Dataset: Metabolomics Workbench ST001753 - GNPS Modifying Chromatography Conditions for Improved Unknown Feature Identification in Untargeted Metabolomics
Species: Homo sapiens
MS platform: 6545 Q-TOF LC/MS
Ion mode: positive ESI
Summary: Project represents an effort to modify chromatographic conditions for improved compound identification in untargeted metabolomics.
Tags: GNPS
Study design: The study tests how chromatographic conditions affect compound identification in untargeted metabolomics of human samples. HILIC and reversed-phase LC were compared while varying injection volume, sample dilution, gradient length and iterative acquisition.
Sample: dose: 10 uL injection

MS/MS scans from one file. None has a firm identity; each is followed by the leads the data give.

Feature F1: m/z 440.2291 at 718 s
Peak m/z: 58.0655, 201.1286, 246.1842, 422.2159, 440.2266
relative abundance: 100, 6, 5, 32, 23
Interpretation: Peaks explained: 422.2159 C22H32NO7+, 246.1842 C16H24NO+, 58.0655 C3H8N+. Tentatively CN(C)CC(c1ccc(OC2OC(C(=O)O)C(O)C(O)C2O)cc1)C1(O)CCCCC1 or a related isomer (C22H33NO8, [M+H]+). Likely class: Organooxygen compounds.
Chance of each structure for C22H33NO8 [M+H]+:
- CN(C)CC(c1ccc(OC2OC(C(=O)O)C(O)C(O)C2O)cc1)C1(O)CCCCC1, p=0.68
- not listed, p=0.32

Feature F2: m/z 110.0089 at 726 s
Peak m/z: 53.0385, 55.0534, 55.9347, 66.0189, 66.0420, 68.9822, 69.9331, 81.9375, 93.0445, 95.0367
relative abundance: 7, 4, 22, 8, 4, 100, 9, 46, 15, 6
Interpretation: Reads as inorganic or metal-containing ion.

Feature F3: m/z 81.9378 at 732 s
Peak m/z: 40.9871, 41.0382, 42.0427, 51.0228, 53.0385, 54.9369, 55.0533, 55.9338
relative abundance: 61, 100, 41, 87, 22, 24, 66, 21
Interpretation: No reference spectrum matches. No confident formula.

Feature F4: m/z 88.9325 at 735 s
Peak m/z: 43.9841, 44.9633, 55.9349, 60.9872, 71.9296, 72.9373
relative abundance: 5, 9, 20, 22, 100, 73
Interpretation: Reads as inorganic or metal-containing ion.

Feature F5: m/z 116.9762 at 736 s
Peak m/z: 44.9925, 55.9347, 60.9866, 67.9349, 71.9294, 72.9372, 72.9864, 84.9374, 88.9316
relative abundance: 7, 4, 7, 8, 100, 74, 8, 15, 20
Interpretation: Reads as inorganic or metal-containing ion.

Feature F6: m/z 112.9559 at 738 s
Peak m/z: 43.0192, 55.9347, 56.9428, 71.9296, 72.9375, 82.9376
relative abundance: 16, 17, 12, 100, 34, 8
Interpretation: Reads as inorganic or metal-containing ion.

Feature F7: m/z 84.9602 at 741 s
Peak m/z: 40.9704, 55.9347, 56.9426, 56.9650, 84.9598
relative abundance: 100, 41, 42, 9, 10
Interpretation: Reads as inorganic or metal-containing ion.

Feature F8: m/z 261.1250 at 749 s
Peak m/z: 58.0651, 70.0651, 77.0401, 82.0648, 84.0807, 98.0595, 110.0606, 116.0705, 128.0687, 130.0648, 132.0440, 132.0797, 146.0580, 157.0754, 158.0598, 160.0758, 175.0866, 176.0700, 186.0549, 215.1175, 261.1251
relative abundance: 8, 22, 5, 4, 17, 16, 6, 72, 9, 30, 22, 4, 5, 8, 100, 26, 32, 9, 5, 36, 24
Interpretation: Assigned ions: 158.0598 C10H8NO+, 116.0705 C5H10NO2+. Likely formula C14H16N2O3 ([M+H]+, ion C14H17N2O3+). Likely class: Carboxylic acids and derivatives.
Chance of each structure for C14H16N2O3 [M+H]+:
- CC1(C)NC(C(=O)O)CC12C(O)=Nc1ccccc12 (in silico), p=0.13
- CCC1NC(C(=O)O)CC12C(=O)Nc1ccccc12 (in silico), p=0.05
- not listed, p=0.82

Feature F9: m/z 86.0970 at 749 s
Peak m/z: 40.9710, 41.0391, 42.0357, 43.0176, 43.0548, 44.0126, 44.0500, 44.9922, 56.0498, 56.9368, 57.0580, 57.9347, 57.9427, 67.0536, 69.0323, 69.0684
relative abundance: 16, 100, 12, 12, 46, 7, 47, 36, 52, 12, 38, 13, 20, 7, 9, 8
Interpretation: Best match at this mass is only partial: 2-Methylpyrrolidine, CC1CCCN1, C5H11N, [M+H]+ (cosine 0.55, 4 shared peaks). Formula candidates: C5H12N+, score 0.50. If right, neutral C5H11N, [M+H]+. If C5H12N+: fragments: 56.0498 C3H6N+, 44.0500 C2H6N+, 43.0548 C3H7+, 41.0391 C3H5+. Losses from the precursor: C3H6 to 44.0500, C2H7N to 41.0391.

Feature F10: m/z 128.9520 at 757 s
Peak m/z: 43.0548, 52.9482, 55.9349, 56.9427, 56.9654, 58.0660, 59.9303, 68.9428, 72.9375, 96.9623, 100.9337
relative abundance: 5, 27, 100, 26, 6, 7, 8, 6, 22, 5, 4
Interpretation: Reads as inorganic or metal-containing ion.

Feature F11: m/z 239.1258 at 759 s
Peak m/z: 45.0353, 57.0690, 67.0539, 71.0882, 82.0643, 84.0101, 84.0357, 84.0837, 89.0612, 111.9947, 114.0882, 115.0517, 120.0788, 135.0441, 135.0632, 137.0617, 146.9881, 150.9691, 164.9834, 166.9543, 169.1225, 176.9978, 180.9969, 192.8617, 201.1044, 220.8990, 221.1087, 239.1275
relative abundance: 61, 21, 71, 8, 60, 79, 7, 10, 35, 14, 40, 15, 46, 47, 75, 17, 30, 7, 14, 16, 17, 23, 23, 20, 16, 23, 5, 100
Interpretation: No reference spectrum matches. No confident formula. By mass alone: 169.1225 C10H17O2+, 67.0539 C5H7+.

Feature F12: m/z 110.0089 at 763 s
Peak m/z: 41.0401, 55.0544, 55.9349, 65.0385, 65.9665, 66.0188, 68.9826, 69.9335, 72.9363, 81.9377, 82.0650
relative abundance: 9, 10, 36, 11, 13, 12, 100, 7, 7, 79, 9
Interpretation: Reads as inorganic or metal-containing ion.

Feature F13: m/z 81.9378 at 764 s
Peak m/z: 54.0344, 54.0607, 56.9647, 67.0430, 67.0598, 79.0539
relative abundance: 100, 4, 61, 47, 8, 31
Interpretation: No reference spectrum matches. No confident formula.

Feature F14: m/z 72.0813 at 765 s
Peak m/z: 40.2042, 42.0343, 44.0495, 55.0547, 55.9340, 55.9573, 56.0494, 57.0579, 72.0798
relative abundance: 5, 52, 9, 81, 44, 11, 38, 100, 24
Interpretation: Likely formula C4H9N ([M+H]+, ion C4H10N+).

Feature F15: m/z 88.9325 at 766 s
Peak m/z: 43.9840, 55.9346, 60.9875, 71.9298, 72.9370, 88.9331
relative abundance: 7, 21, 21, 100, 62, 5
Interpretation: Reads as inorganic or metal-containing ion.

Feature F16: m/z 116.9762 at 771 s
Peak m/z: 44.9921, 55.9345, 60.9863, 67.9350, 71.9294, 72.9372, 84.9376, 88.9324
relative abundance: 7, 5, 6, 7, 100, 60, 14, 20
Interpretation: Reads as inorganic or metal-containing ion.

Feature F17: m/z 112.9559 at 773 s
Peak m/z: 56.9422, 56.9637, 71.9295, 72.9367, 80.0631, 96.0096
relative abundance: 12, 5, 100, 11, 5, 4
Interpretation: Reads as inorganic or metal-containing ion.

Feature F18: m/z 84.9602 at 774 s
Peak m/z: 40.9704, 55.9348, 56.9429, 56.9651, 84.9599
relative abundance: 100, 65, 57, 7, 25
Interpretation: Reads as inorganic or metal-containing ion.

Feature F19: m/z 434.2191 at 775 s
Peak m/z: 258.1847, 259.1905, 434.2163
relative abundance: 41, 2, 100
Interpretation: Tentatively dextrorphan O-glucuronide, CN1CCC23CCCCC2C1Cc1ccc(OC2OC(C(=O)O)C(O)C(O)C2O)cc13 or a related isomer (C23H31NO7, [M+H]+). Likely class: Morphinans.
Chance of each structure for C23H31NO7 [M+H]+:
- dextrorphan O-glucuronide, CN1CCC23CCCCC2C1Cc1ccc(OC2OC(C(=O)O)C(O)C(O)C2O)cc13, p=0.68
- C[N+]1(C2OC(C(=O)[O-])C(O)C(O)C2O)CCC23CCCCC2C1Cc1ccc(O)cc13 (in silico), p=0.03
- not listed, p=0.29
